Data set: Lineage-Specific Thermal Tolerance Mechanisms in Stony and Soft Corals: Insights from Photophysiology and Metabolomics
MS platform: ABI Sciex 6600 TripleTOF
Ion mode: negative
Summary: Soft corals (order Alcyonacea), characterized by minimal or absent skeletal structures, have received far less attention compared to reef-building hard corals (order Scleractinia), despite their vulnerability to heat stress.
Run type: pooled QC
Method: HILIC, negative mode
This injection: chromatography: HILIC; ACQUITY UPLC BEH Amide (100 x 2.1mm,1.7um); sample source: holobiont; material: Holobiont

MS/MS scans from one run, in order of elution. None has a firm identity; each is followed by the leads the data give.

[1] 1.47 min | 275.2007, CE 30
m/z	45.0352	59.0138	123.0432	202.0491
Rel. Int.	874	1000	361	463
ann	C2H5O-	C2H3O2-	-	-
ID: Tentative composition C18H27O2-. A better scan would help confirm this. Confidence 0.82. The spectrum may be mixed.

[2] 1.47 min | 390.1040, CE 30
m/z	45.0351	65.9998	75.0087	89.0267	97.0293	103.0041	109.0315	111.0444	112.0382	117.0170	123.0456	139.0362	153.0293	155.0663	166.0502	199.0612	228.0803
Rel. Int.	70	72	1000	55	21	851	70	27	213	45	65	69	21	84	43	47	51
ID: Small ions: 103.0041 C3H3O4-, 75.0087 C2H3O3-, 45.0351 C2H5O-. Formula: undetermined. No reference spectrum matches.

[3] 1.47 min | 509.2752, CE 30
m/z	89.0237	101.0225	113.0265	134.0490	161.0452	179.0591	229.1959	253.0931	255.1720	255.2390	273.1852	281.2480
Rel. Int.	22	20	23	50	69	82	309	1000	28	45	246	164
ann	-	-	-	-	C6H9O5-	-	C17H25-	C9H17O8-	-	-	C18H25O2-	C18H33O2-
ID: Probably MGMG 18:5, C27H42O9, as [M-H]-. Confidence 0.80.

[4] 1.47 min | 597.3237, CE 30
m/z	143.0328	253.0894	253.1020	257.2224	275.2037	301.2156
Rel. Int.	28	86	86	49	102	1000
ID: Formula: undetermined. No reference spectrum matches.

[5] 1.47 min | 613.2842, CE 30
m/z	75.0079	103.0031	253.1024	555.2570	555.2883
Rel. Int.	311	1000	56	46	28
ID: Small ions: 103.0031 C3H3O4-, 75.0079 C2H3O3-. Formula: undetermined. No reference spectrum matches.

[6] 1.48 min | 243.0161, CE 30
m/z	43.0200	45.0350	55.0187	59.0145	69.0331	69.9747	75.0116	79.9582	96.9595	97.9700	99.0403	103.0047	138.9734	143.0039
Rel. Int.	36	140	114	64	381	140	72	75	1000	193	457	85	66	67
ann	-	C2H5O-	C3H3O-	C2H3O2-	-	-	-	-	HO4S-	-	-	C3H3O4-	-	-
ID: Ion C6H11O8S-, likely [M-H]- of C6H12O8S; structure open. A better scan would help confirm this. Confidence 0.92.
Ranked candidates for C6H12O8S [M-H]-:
  CC1OC(OS(=O)(=O)O)C(O)C(O)C1O: 11%
  CC1OC(O)C(O)C(OS(=O)(=O)O)C1O: 7%
  [(2S)-3,4,5-trihydroxyoxan-2-yl]methyl hydrogen sulfate, O=S(=O)(O)OCC1OCC(O)C(O)C1O: 5%
  CC(OS(=O)(=O)O)C(O)C(O)C(O)C=O: 4%
  other: 73%

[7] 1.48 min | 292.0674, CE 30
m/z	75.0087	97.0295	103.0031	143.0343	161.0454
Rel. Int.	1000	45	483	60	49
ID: Tentative formulas, best first: C10H14NO9-, score 0.75; C11H18NO4S2-, score 0.14. Top candidate: [M-H]- of C10H15NO9. If C10H14NO9-: peaks explained: 161.0454 C6H9O5-, 143.0343 C6H7O4-, 103.0031 C3H3O4-, 97.0295 C5H5O2-, 75.0087 C2H3O3-. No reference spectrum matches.

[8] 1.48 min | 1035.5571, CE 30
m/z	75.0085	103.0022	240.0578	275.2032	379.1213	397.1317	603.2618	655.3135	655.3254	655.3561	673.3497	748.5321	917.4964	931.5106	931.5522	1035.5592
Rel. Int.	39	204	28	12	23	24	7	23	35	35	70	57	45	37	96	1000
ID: Small ions: 103.0022 C3H3O4-, 75.0085 C2H3O3-. Formula: undetermined. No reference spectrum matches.

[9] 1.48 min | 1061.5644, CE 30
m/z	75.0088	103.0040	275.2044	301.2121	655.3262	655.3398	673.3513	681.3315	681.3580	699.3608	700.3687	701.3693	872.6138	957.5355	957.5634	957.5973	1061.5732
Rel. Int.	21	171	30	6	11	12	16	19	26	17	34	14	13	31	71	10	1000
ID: Small ions: 103.0040 C3H3O4-, 75.0088 C2H3O3-. Formula: undetermined. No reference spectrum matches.

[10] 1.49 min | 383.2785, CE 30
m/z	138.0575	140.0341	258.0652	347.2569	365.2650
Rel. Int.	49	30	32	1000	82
ann	-	-	-	C22H35O3- (2 H2O lost)	-
ID: Ion C22H39O5-, likely [M-H]- of C22H40O5; structure open. Likely class: Fatty Acyls. A better scan would help confirm this. Confidence 0.89.
Ranked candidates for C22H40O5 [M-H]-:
  CCCCC(C)(O)CC=CC1C(O)CC(=O)C1CCCCCCC(O)CO: 8%
  CCCCC(C)CC(O)CCC1C(O)CC(=O)C1CCCCCCC(=O)O (in silico): 3%
  other: 89%

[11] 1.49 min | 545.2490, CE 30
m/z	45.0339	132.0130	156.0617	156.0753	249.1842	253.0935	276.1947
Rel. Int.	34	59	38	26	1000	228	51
ann	-	-	-	-	C16H25O2-	C9H17O8-	-
ID: Tentatively the lipid MGMG 18:5 (C27H42O9, [M+Cl]-). This ion alone may not settle the call. Confidence 0.70.

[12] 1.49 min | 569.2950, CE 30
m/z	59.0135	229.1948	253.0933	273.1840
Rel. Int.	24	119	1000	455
ann	-	C17H25-	C9H17O8-	C18H25O2-
ID: Tentatively the lipid MGMG 18:5 (C27H42O9, [M+CH3COO]-). Confidence 0.57.

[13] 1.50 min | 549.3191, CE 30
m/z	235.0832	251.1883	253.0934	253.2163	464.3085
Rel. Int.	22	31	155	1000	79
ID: Tentative formulas, best first: C26H49N2O8S-, score 0.09. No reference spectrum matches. The spectrum may be mixed.

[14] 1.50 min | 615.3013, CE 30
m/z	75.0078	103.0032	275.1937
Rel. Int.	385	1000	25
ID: Small ions: 103.0032 C3H3O4-, 75.0078 C2H3O3-. Formula: undetermined. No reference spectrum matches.

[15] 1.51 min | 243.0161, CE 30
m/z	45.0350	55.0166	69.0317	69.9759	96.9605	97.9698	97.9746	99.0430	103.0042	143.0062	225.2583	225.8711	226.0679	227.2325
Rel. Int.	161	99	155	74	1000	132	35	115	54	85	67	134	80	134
ann	C2H5O-	-	-	-	HO4S-	-	-	-	C3H3O4-	-	-	-	-	-
ID: Ion C6H11O8S-, likely [M-H]- of C6H12O8S; structure open. A better scan would help confirm this. Confidence 0.92.
Ranked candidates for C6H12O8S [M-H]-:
  CC1OC(OS(=O)(=O)O)C(O)C(O)C1O: 11%
  CC1OC(O)C(O)C(OS(=O)(=O)O)C1O: 7%
  [(2S)-3,4,5-trihydroxyoxan-2-yl]methyl hydrogen sulfate, O=S(=O)(O)OCC1OCC(O)C(O)C1O: 5%
  CC(OS(=O)(=O)O)C(O)C(O)C(O)C=O: 4%
  other: 73%

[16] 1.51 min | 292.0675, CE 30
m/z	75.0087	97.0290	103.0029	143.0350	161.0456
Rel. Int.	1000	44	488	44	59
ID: Tentative formulas, best first: C10H14NO9-, score 0.73; C11H18NO4S2-, score 0.12. Top candidate: [M-H]- of C10H15NO9. If C10H14NO9-: main product ions: 161.0456 C6H9O5-, 143.0350 C6H7O4-, 103.0029 C3H3O4-, 97.0290 C5H5O2-, 75.0087 C2H3O3-. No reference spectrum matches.

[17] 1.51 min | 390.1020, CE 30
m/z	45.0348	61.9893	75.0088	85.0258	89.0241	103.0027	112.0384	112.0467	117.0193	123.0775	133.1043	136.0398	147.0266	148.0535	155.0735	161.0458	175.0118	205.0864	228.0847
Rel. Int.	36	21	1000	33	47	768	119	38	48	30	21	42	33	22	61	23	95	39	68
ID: Small ions: 103.0027 C3H3O4-, 75.0088 C2H3O3-. Formula: undetermined. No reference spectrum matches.

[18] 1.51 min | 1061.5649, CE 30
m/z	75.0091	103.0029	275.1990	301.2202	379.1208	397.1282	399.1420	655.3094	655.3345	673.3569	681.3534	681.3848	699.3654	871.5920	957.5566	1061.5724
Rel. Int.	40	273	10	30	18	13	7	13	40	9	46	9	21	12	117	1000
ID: Small ions: 103.0029 C3H3O4-, 75.0091 C2H3O3-. Formula: undetermined. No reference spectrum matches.

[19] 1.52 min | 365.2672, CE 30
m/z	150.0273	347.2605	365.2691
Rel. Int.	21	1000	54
ann	-	C22H35O3- (H2O lost)	precursor
ID: Tentative composition C22H37O4-. Confidence 0.79.

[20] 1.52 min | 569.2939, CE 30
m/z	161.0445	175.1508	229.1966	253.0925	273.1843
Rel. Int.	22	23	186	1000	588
ann	-	-	C17H25-	C9H17O8-	C18H25O2-
ID: Tentatively the lipid MGMG 18:5 (C27H42O9, [M+CH3COO]-). Confidence 0.57.

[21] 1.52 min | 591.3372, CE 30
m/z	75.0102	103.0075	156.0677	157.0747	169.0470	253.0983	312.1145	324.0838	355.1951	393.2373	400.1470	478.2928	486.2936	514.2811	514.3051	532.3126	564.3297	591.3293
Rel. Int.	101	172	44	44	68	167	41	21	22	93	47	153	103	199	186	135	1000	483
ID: Losses from the precursor: HCN to 564.3297. Small ions: 75.0102 C2H3O3-. Formula: undetermined. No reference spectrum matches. The spectrum may be mixed.

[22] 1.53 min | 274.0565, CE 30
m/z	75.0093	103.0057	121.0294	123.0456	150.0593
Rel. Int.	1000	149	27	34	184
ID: Small ions: 75.0093 C2H3O3-. Tentative formulas, best first: C11H16NO3S2-, score 0.11. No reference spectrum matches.
